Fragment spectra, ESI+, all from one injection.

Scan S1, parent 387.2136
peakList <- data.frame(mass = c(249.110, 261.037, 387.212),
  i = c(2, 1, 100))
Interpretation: Tentative composition C21H32NaO5+. A better scan would help confirm this. Confidence 0.84. RT = 517 s.
Ranked candidates for C21H32O5 [M+Na]+: Tetrahydrocortisone, CC12CCC(O)CC1CCC1C2C(=O)CC2(C)C1CCC2(O)C(=O)CO, p=19%; none of these, p=81%
Fragment ions: 249.110 C12H18NaO4+; 387.212 C21H32NaO5+ (precursor)

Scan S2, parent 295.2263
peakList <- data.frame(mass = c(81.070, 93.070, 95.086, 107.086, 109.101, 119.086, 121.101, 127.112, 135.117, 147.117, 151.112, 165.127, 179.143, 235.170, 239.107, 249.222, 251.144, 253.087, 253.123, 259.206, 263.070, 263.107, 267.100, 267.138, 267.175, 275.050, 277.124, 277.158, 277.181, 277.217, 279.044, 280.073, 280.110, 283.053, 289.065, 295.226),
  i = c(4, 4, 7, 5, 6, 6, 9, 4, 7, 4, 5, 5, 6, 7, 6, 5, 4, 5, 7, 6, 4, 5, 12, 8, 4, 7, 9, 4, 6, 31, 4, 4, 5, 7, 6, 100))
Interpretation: The ion is C18H31O3+. RT = 518 s

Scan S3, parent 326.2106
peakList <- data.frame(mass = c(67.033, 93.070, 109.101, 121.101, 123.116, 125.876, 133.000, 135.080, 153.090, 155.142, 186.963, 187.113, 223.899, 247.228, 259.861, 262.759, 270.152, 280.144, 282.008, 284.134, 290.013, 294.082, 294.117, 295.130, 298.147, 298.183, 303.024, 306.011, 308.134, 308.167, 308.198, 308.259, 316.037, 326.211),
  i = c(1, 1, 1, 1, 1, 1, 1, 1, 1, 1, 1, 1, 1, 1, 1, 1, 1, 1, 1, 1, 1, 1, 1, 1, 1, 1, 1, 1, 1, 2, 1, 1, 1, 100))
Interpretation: Tentative composition C21H28NO2+. RT = 520 s

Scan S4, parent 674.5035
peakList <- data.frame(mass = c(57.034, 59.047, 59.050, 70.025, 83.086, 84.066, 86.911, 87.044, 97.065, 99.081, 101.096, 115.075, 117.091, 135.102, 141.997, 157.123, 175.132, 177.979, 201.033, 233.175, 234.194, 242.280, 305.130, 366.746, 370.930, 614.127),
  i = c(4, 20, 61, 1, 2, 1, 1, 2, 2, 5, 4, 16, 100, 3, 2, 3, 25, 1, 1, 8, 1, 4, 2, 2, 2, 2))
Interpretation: Likely PPG (11), CC(O)COC(C)COC(C)COC(C)COC(C)COC(C)COC(C)COC(C)COC(C)COC(C)COC(C)CO (C33H68O12, [M+NH4]+). Likely class: Organooxygen compounds. Confidence 0.88. RT = 525 s.
Ranked candidates for C33H68O12 [M+NH4]+: PPG (11), CC(O)COC(C)COC(C)COC(C)COC(C)COC(C)COC(C)COC(C)COC(C)COC(C)COC(C)CO, p=88%; none of these, p=12%
Fragment ions: 57.034 C3H5O+; 59.050 C3H7O+; 99.081 C6H11O+; 101.096 C6H13O+; 115.075 C6H11O2+; 117.091 C6H13O2+; 175.132 C9H19O3+

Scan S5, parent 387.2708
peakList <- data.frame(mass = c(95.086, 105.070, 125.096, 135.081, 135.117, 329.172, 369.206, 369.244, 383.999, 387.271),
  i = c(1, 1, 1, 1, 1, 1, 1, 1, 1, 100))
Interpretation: Tentative composition C19H40NaO6+. This ion alone may not settle the call. Confidence 0.82. RT = 528 s.
Fragment ions: 95.086 C7H11+; 105.070 C8H9+; 125.096 C8H13O+; 135.081 C9H11O+; 135.117 C10H15+; 387.271 C19H40NaO6+ (precursor)

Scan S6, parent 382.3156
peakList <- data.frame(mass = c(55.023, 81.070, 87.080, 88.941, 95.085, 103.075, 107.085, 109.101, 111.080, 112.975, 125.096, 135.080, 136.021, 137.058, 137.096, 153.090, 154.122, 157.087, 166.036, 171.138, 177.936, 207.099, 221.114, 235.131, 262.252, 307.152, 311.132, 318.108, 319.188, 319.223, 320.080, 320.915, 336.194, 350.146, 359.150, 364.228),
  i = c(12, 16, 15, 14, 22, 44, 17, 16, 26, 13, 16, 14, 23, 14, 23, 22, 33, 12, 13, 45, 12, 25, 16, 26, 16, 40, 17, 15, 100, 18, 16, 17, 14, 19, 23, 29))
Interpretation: Tentative composition C19H44NO6+. This ion alone may not settle the call. RT = 534 s

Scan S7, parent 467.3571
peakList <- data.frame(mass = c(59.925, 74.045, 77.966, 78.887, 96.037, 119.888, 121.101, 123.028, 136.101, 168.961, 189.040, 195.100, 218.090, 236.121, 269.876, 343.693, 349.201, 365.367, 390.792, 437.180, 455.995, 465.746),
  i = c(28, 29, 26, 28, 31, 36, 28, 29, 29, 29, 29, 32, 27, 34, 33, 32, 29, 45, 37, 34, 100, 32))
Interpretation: Tentative composition C24H51O8+. A better scan would help confirm this. RT = 539 s

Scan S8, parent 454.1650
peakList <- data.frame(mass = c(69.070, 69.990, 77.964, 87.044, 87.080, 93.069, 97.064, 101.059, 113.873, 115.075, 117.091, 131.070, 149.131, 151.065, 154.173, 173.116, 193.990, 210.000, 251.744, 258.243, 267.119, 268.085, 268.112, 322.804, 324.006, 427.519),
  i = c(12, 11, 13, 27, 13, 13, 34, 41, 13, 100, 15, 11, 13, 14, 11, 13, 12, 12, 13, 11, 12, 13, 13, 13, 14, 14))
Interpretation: By mass alone: 131.070 C6H11O3+, 117.091 C6H13O2+, 115.075 C6H11O2+, 97.064 C6H9O+, 93.069 C7H9+, 87.080 C5H11O+, 87.044 C4H7O2+, 69.070 C5H9+. RT = 549 s

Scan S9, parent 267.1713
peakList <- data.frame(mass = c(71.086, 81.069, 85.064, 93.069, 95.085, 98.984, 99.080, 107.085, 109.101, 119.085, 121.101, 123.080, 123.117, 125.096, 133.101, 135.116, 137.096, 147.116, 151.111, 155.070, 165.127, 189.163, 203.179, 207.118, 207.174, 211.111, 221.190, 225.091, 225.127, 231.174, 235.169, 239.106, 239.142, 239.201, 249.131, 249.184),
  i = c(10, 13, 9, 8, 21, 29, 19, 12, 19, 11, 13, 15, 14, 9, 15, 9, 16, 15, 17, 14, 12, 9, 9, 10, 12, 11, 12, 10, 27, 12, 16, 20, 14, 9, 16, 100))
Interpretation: By mass alone: 165.127 C11H17O+, 155.070 C8H11O3+, 151.111 C10H15O+, 147.116 C11H15+, 137.096 C9H13O+, 135.116 C10H15+, 133.101 C10H13+, 125.096 C8H13O+, 123.117 C9H15+, 123.080 C8H11O+, 121.101 C9H13+, 119.085 C9H11+, 109.101 C8H13+, 107.085 C8H11+, 99.080 C6H11O+, 95.085 C7H11+, 85.064 C5H9O+, 81.069 C6H9+. RT = 554 s

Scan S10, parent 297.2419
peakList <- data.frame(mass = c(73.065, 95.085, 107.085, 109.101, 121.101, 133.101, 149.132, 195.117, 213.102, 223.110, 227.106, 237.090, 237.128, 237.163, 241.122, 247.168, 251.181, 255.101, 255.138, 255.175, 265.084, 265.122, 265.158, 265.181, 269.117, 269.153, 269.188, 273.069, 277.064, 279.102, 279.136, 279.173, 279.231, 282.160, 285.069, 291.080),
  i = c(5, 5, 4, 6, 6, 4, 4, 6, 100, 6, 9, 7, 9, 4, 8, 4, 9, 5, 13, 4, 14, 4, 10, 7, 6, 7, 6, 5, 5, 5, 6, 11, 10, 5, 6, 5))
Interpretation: The ion is C18H33O3+. A better scan would help confirm this. RT = 558 s

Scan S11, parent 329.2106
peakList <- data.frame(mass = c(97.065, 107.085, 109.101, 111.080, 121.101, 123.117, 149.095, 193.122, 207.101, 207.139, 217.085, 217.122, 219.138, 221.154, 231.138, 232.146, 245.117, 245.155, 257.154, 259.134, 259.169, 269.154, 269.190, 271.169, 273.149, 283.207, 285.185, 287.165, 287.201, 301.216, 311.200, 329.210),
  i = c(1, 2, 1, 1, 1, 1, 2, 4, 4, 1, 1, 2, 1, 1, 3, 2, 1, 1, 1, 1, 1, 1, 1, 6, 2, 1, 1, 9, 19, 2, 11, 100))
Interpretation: Ion C21H29O3+, likely [M+H]+ of C21H28O3; structure open. Confidence 0.72. RT = 559 s.
Ranked candidates for C21H28O3 [M+H]+: CCCCCc1cc(O)c2c(c1)OC(C)(C)C1=C2CC(C)CC1=O, p=29%; CCCCCc1cc(O)c2c(c1)OC(C)(C)C1=C2C(=O)C(C)CC1, p=5%; CCCCCc1cc(O)c2c(c1)OC(C)(C)C1=C2CC(C)(C)C1=O, p=3%; none of these, p=63%
Fragment ions: 97.065 C6H9O+; 107.085 C8H11+; 123.117 C9H15+; 149.095 C10H13O+; 193.122 C12H17O2+; 207.101 C12H15O3+; 217.085 C13H13O3+; 217.122 C14H17O2+; 221.154 C14H21O2+; 231.138 C15H19O2+; 259.169 C17H23O2+; 269.154 C18H21O2+; 271.169 C18H23O2+; 285.185 C19H25O2+; 301.216 C20H29O2+; 311.200 C21H27O2+; 329.210 C21H29O3+ (precursor)

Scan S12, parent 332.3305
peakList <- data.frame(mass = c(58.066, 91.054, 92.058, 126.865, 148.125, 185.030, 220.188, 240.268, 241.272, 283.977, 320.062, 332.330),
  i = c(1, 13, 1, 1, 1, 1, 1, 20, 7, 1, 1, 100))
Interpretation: Tentatively dodecyl-[(4-ethylphenyl)methyl]-dimethylazanium, CCCCCCCCCCCC[N+](C)(C)Cc1ccc(CC)cc1 or a related isomer (C23H42N, [M]+). Likely class: Benzene and substituted derivatives. A better scan would help confirm this. Confidence 0.67. RT = 561 s.
Ranked candidates for C23H42N [M]+: dodecyl-[(4-ethylphenyl)methyl]-dimethylazanium, CCCCCCCCCCCC[N+](C)(C)Cc1ccc(CC)cc1, p=67%; none of these, p=33%
Fragment ions: 91.054 C7H7+; 240.268 C16H34N+; 332.330 C23H42N+ (precursor)

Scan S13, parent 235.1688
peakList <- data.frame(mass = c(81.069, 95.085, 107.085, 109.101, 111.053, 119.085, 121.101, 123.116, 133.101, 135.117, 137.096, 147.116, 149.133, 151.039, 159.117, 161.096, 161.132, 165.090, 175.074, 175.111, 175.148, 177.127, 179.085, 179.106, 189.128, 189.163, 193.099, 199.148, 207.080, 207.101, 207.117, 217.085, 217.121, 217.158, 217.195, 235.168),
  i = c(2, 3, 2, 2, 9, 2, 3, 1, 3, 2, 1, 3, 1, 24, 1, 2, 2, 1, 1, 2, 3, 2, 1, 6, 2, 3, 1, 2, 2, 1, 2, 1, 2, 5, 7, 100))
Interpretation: Ion C15H23O2+, likely [M+H]+ of C15H22O2; structure open. RT = 563 s

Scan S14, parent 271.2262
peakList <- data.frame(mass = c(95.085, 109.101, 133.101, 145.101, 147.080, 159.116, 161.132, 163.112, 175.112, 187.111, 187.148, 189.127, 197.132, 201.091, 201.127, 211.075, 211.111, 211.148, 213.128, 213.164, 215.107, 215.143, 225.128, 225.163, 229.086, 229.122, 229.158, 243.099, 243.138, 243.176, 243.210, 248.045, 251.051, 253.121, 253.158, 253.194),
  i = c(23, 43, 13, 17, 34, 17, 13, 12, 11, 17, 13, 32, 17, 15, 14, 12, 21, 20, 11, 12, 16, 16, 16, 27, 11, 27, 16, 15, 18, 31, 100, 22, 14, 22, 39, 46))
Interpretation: Tentative composition C16H31O3+. A better scan would help confirm this. RT = 565 s

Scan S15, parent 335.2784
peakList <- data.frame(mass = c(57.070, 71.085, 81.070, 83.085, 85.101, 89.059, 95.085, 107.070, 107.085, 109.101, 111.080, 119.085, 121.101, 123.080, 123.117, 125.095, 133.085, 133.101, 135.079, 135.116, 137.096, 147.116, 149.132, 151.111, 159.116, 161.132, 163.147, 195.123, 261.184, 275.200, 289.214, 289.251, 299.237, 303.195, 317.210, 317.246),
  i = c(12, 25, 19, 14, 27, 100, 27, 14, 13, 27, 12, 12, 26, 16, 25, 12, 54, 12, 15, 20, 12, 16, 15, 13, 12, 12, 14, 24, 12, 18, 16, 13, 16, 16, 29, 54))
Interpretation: Tentative composition C18H39O5+. Confidence 0.59. RT = 569 s.
Fragment ions: 57.070 C4H9+; 71.085 C5H11+; 81.070 C6H9+; 83.085 C6H11+; 85.101 C6H13+; 95.085 C7H11+; 107.070 C4H11O3+; 107.085 C8H11+; 109.101 C8H13+; 111.080 C7H11O+; 119.085 C9H11+; 121.101 C9H13+; 123.080 C8H11O+; 123.117 C9H15+; 125.095 C8H13O+; 133.101 C10H13+; 135.079 C9H11O+; 135.116 C10H15+; 137.096 C9H13O+; 147.116 C11H15+; 149.132 C11H17+; 151.111 C10H15O+; 159.116 C12H15+; 161.132 C12H17+; 163.147 C12H19+

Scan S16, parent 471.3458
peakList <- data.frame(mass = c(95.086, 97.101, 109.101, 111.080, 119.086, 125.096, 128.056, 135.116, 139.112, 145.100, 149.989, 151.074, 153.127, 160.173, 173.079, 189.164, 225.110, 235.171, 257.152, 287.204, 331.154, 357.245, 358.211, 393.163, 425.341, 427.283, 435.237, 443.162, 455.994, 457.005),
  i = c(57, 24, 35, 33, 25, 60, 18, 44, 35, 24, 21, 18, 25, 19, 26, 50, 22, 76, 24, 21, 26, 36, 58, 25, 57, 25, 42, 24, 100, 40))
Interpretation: Precursor loses CH2O2 to 425.341. By mass alone: 153.127 C10H17O+, 145.100 C11H13+, 135.116 C10H15+, 119.086 C9H11+, 111.080 C7H11O+, 109.101 C8H13+, 97.101 C7H13+, 95.086 C7H11+. RT = 570 s

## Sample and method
Source given for the study: environmental samples
MS platform: LTQ Orbitrap Elite
Sample metadata: material: sea spray aerosol on filter
Project: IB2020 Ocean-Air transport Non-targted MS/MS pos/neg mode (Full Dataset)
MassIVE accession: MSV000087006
